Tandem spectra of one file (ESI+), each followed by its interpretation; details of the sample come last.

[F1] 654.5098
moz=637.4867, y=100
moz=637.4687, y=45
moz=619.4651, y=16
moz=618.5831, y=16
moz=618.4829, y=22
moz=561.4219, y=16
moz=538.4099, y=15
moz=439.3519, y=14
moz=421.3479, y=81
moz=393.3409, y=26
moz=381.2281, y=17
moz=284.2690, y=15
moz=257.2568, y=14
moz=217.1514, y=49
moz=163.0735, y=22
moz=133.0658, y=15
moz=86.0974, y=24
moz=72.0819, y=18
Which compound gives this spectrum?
Losses from the precursor: NH3 to 637.4867. Fragments with one fitting formula: 86.0974 C5H12N+, 72.0819 C4H10N+. Commonly read as 86.0974 (leucine or isoleucine immonium), though other structures fit. No formula scored well. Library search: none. Retention 551 s.

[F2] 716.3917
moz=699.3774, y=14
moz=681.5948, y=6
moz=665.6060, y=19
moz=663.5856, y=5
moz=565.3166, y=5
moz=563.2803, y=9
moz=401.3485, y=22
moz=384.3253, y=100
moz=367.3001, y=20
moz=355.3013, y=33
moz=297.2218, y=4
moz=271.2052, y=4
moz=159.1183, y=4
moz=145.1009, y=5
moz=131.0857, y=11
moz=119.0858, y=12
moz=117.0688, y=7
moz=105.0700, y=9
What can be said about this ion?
Fragments with one fitting formula: 131.0857 C10H11+, 119.0858 C9H11+, 105.0700 C8H9+. Tentative formulas, best first: C46H54NO6+ (81% of fragment height). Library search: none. Retention 555 s.

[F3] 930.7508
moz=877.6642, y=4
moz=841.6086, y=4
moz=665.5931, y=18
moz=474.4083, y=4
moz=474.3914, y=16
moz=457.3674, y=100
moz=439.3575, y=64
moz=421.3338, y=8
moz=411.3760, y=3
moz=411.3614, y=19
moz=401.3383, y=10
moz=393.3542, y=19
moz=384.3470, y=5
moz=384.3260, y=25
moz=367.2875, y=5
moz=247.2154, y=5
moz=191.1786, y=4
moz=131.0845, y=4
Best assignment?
Best ion formula, uncertain: C60H100NO6+. Class: Glycerolipids. Confidence 0.75. Retention 556 s.
Peak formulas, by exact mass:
- m/z 665.5931 C45H77O3+
- m/z 474.4083 C34H52N+
- m/z 457.3674 C30H49O3+
- m/z 439.3575 C30H47O2+
- m/z 421.3338 C26H45O4+
- m/z 411.3614 C29H47O+
- m/z 401.3383 C27H45O2+
- m/z 393.3542 C29H45+
- m/z 384.3470 C23H46NO3+
- m/z 384.3260 C26H42NO+
- m/z 191.1786 C14H23+
- m/z 131.0845 C10H11+

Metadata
Source given for the study: unidentified soil organisms
Instrument: TripleTOF 5600
This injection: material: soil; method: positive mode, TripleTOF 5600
Data set: Nitrogen deposition soil samples
Repository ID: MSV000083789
